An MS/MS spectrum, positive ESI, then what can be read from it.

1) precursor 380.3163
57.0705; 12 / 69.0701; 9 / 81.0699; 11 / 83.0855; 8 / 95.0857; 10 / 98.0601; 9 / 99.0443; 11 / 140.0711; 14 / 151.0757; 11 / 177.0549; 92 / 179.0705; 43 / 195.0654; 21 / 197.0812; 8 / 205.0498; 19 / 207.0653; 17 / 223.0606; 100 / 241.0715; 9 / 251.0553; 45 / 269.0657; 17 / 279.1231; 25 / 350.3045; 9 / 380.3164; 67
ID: Ion formula C23H42NO3+; adduct and structure open. A better scan would help confirm this. Observed at 8.2 min.

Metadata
Acquired on: Q Exactive
This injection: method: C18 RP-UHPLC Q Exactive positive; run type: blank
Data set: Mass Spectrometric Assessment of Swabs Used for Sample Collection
